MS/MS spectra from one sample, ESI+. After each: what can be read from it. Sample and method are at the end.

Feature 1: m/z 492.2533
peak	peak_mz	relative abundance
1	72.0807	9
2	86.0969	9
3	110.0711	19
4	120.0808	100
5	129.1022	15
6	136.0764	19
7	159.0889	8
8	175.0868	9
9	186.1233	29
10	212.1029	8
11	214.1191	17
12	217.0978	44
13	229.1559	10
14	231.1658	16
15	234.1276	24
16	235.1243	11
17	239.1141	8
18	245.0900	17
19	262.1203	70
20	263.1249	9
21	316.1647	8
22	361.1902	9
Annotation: C24H35N4O7+; most likely C24H34N4O7 as [M+H]+. No structure assigned. The selected precursor is its M+1 isotope peak. Elutes at 3.5 min.

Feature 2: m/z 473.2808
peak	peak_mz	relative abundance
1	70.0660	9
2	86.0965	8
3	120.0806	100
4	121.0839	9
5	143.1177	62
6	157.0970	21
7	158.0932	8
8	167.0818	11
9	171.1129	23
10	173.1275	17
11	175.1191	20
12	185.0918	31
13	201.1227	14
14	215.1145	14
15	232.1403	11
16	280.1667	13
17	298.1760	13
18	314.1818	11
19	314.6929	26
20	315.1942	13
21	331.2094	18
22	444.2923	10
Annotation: C22H41N4O5S+; most likely C22H40N4O5S as [M+H]+. No structure assigned. A better scan would help confirm this. Elutes at 3.5 min.
Fragment ions: 70.0660 C4H8N+; 86.0965 C5H12N+; 143.1177 C7H15N2O+; 157.0970 C7H13N2O2+; 167.0818 C8H11N2O2+; 171.1129 C8H15N2O2+; 173.1275 C8H17N2O2+; 175.1191 C6H15N4O2+; 185.0918 C8H13N2O3+; 201.1227 C9H17N2O3+; 215.1145 C8H15N4O3+; 280.1667 C16H24O4+•; 298.1760 C14H24N3O4+; 314.1818 C19H26N2S+•; 315.1942 C20H27O3+

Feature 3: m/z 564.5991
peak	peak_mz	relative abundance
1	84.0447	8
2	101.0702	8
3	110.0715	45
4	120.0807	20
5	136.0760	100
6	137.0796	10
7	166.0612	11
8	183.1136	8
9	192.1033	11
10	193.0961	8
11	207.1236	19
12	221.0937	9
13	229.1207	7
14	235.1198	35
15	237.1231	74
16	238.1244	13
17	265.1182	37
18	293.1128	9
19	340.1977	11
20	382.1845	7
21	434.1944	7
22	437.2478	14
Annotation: Fragments with one fitting formula: 136.0760 C8H10NO+, 110.0715 C5H8N3+, 84.0447 C4H6NO+. Commonly read as 136.0760 (tyrosine immonium), 110.0715 (histidine immonium), though other structures fit. Elutes at 3.5 min.

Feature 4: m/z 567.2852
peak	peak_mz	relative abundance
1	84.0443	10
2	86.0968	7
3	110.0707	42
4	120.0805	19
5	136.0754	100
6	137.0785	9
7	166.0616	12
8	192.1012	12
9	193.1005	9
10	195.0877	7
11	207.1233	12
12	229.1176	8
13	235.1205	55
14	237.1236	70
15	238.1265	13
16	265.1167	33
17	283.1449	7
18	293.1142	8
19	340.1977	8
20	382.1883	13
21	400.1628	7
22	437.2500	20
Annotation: Fragments with one fitting formula: 136.0754 C8H10NO+, 110.0707 C5H8N3+, 86.0968 C5H12N+, 84.0443 C4H6NO+. Commonly read as 136.0754 (tyrosine immonium), 110.0707 (histidine immonium), though other structures fit. Elutes at 3.5 min.

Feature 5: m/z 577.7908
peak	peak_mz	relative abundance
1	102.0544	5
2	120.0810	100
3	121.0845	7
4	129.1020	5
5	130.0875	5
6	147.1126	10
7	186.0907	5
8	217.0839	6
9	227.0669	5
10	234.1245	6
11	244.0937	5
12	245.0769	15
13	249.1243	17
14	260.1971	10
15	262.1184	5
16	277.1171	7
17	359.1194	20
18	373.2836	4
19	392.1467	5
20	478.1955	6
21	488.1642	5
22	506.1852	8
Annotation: Fragments with one fitting formula: 147.1126 C6H15N2O2+. Elutes at 3.5 min.

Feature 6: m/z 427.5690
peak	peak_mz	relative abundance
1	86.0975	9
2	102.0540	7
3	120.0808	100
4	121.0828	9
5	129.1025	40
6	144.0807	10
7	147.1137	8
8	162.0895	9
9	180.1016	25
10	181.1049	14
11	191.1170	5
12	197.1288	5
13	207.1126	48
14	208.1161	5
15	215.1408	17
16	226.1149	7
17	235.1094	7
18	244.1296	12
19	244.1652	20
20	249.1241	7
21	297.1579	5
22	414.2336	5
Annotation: Fragments with one fitting formula: 144.0807 C10H10N+, 129.1025 C6H13N2O+. Elutes at 3.5 min.

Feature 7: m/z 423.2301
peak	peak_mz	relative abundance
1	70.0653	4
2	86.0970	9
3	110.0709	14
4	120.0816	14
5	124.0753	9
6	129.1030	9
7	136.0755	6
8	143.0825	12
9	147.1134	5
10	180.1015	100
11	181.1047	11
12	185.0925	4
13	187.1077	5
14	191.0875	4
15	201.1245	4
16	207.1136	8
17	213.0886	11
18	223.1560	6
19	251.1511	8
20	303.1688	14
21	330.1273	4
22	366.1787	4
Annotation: Fragments with one fitting formula: 136.0755 C8H10NO+, 124.0753 C7H10NO+, 110.0709 C5H8N3+. Elutes at 3.5 min.

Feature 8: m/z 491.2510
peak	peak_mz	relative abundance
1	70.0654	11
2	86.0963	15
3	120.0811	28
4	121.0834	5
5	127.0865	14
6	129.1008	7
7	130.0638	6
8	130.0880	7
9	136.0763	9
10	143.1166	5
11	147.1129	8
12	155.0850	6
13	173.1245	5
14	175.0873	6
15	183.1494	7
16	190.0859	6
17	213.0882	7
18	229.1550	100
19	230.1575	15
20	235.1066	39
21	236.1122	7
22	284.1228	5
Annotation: C24H35N4O7+; most likely C24H34N4O7 as [M+H]+. No structure assigned. Elutes at 3.6 min.
Structure candidates for C24H34N4O7 [M+H]+, most likely first: CCC(C)C(NC(=O)C1CCCN1C(=O)C(Cc1ccccc1)NC(=O)C(N)CC(=O)O)C(=O)O (in silico) (15%); CC(C)CC(NC(=O)C1CCCN1C(=O)C(Cc1ccccc1)NC(=O)C(N)CC(=O)O)C(=O)O (in silico) (6%); other (79%)
Fragment ions: 70.0654 C4H8N+; 86.0963 C5H12N+; 127.0865 C6H11N2O+; 136.0763 C8H10NO+; 147.1129 C6H15N2O2+; 155.0850 C12H11+; 175.0873 C10H11N2O+; 183.1494 C10H19N2O+; 190.0859 C11H12NO2+; 229.1550 C11H21N2O3+; 235.1066 C12H15N2O3+

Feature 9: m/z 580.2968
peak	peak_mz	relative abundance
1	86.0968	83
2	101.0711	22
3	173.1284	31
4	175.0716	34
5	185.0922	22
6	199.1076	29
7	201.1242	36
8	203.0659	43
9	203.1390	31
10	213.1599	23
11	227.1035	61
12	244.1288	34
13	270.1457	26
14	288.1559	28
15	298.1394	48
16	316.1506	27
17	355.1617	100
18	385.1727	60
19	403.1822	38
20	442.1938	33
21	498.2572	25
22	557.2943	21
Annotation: Fragments with one fitting formula: 173.1284 C8H17N2O2+, 101.0711 C4H9N2O+, 86.0968 C5H12N+. Commonly read as 86.0968 (leucine or isoleucine immonium), though other structures fit. Elutes at 3.6 min.

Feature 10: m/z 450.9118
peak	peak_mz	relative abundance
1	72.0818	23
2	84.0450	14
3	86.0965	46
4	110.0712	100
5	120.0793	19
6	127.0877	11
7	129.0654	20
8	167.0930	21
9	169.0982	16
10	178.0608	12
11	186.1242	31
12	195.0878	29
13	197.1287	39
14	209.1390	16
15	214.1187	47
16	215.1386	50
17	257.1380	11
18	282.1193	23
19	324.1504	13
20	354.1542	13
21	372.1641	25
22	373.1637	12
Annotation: Fragments with one fitting formula: 167.0930 C7H11N4O+, 129.0654 C5H9N2O2+, 110.0712 C5H8N3+, 86.0965 C5H12N+. Commonly read as 110.0712 (histidine immonium), 86.0965 (leucine or isoleucine immonium), though other structures fit. Elutes at 3.6 min.

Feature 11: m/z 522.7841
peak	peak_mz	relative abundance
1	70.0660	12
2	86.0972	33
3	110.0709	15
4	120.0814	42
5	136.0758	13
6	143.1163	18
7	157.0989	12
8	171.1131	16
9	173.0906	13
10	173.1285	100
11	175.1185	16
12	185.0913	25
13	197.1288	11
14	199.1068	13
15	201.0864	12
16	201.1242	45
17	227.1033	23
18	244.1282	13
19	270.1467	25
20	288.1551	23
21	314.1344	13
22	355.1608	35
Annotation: Fragments with one fitting formula: 173.1285 C8H17N2O2+, 171.1131 C8H15N2O2+, 136.0758 C8H10NO+, 110.0709 C5H8N3+. Elutes at 3.6 min.

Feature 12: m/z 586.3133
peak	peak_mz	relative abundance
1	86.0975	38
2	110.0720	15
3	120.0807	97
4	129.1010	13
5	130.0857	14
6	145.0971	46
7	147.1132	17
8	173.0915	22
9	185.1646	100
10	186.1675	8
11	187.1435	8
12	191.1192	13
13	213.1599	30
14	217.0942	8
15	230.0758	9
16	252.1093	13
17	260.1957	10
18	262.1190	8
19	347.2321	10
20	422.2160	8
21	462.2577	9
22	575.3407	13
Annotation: Fragments with one fitting formula: 173.0915 C7H13N2O3+, 147.1132 C6H15N2O2+, 145.0971 C6H13N2O2+, 130.0857 C6H12NO2+. Elutes at 3.6 min.

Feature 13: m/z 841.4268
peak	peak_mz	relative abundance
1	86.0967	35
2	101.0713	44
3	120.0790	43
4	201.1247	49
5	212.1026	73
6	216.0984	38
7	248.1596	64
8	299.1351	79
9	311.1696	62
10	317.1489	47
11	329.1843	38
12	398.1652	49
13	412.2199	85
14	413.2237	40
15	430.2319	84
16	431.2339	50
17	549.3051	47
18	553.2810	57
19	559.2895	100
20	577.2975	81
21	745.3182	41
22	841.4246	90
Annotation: Fragments with one fitting formula: 101.0713 C4H9N2O+, 86.0967 C5H12N+. Commonly read as 86.0967 (leucine or isoleucine immonium), though other structures fit. Elutes at 3.6 min.

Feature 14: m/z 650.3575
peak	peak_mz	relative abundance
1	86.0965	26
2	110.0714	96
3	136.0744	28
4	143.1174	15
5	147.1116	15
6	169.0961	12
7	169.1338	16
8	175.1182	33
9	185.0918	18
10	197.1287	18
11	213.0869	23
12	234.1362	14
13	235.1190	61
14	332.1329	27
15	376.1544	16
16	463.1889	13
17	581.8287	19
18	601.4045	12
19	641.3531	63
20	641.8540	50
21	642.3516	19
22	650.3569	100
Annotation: Fragments with one fitting formula: 169.1338 C9H17N2O+, 143.1174 C7H15N2O+, 110.0714 C5H8N3+, 86.0965 C5H12N+. Commonly read as 110.0714 (histidine immonium), 86.0965 (leucine or isoleucine immonium), though other structures fit. Elutes at 3.7 min.

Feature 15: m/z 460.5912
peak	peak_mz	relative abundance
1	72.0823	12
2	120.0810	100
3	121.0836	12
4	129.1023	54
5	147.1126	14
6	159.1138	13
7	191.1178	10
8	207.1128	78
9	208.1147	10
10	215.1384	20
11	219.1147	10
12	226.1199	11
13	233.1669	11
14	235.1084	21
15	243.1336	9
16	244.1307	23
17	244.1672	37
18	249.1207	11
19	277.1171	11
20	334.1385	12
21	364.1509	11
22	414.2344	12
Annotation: Fragments with one fitting formula: 147.1126 C6H15N2O2+, 129.1023 C6H13N2O+. Elutes at 3.7 min.

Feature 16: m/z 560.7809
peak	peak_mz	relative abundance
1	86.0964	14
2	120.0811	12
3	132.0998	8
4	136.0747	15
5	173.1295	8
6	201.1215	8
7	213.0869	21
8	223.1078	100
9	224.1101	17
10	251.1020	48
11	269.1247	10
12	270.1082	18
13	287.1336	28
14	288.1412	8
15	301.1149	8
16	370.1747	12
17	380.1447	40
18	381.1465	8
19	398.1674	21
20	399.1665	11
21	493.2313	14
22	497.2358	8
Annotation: Fragments with one fitting formula: 86.0964 C5H12N+. Elutes at 3.7 min.

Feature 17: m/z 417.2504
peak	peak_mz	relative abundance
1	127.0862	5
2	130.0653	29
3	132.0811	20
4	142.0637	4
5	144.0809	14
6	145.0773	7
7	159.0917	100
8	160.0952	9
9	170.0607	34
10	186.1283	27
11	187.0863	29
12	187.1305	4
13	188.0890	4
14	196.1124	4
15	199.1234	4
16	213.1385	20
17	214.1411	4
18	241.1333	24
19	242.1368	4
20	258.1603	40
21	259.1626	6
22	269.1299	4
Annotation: Tentatively CC(C)CC(NC(=O)C(NC(=O)C(N)Cc1c[nH]c2ccccc12)C(C)C)C(=O)O or a related isomer (C22H32N4O4, [M+H]+). Elutes at 3.7 min.
Structure candidates for C22H32N4O4 [M+H]+, most likely first: CC(C)CC(NC(=O)C(NC(=O)C(N)Cc1c[nH]c2ccccc12)C(C)C)C(=O)O (24%); CCC(C)C(NC(=O)C(NC(=O)C(N)Cc1c[nH]c2ccccc12)C(C)C)C(=O)O (7%); other (69%)
Fragment ions: 127.0862 C6H11N2O+; 130.0653 C9H8N+; 132.0811 C9H10N+; 144.0809 C10H10N+; 159.0917 C10H11N2+; 170.0607 C11H8NO+; 186.1283 C13H16N+; 187.0863 C11H11N2O+; 196.1124 C14H14N+; 213.1385 C14H17N2+; 241.1333 C15H17N2O+; 258.1603 C15H20N3O+

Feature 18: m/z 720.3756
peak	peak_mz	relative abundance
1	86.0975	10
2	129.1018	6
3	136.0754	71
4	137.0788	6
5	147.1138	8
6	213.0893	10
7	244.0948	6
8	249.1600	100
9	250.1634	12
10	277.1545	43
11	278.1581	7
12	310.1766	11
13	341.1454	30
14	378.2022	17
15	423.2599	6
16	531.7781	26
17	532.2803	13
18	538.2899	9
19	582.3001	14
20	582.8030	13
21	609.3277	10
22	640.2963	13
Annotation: Fragments with one fitting formula: 136.0754 C8H10NO+, 129.1018 C6H13N2O+. Commonly read as 136.0754 (tyrosine immonium), though other structures fit. Elutes at 3.8 min.

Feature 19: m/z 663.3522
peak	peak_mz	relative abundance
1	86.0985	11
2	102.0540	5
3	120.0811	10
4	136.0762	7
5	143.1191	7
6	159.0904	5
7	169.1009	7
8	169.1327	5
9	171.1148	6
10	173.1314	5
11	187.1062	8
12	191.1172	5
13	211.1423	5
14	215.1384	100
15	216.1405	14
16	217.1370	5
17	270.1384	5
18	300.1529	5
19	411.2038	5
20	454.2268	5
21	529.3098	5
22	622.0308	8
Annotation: Tentatively Tynorphin, CC(C)C(N)C(=O)NC(C(=O)NC(Cc1ccc(O)cc1)C(=O)N1CCCC1C(=O)NC(Cc1c[nH]c2ccccc12)C(=O)O)C(C)C or a related isomer (C35H46N6O7, [M+H]+). A better scan would help confirm this. Elutes at 3.8 min.
Structure candidates for C35H46N6O7 [M+H]+, most likely first: Tynorphin, CC(C)C(N)C(=O)NC(C(=O)NC(Cc1ccc(O)cc1)C(=O)N1CCCC1C(=O)NC(Cc1c[nH]c2ccccc12)C(=O)O)C(C)C (54%); other (46%)
Fragment ions: 102.0540 C4H8NO2+; 136.0762 C8H10NO+; 169.1009 C13H13+; 169.1327 C9H17N2O+; 173.1314 C13H17+; 191.1172 C11H15N2O+; 215.1384 C10H19N2O3+; 454.2268 C32H28N3+

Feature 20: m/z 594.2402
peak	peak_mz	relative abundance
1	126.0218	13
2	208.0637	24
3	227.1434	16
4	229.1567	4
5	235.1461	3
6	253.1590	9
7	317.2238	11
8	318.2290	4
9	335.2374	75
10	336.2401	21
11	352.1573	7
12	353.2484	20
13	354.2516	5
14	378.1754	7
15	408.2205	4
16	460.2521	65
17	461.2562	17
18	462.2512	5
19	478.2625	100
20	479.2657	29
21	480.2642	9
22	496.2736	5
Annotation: C26H44NO10S2+; most likely C26H43NO10S2 as [M+H]+. No structure assigned. Elutes at 3.8 min.

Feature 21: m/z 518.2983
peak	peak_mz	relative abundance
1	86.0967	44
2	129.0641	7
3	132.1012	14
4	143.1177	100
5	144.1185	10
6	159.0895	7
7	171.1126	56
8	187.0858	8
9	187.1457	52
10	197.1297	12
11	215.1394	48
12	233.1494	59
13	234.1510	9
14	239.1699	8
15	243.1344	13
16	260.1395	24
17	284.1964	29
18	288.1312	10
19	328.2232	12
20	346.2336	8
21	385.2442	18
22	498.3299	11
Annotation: Best ion formula, uncertain: C26H40N5O6+. Elutes at 3.8 min.
Fragment ions: 86.0967 C5H12N+; 132.1012 C6H14NO2+; 143.1177 C7H15N2O+; 171.1126 C8H15N2O2+; 187.0858 C11H11N2O+; 215.1394 C10H19N2O3+; 233.1494 C10H21N2O4+; 243.1344 C11H19N2O4+; 260.1395 C14H18N3O2+; 284.1964 C14H26N3O3+; 328.2232 C16H30N3O4+; 346.2336 C16H32N3O5+; 385.2442 C18H33N4O5+

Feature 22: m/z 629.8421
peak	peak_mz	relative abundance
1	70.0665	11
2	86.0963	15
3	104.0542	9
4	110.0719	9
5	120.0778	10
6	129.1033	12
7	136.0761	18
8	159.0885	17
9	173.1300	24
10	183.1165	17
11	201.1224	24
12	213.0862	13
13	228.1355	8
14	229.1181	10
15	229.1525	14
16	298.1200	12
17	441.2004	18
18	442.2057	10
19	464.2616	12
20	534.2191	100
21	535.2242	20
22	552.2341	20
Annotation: Fragments with one fitting formula: 86.0963 C5H12N+. Commonly read as 86.0963 (leucine or isoleucine immonium), though other structures fit. Elutes at 3.8 min.

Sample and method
Sample origin: Mus musculus
Instrument: impact
Method: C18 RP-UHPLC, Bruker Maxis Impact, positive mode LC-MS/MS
Tags: GNPS, Metabolomics, mus musculus
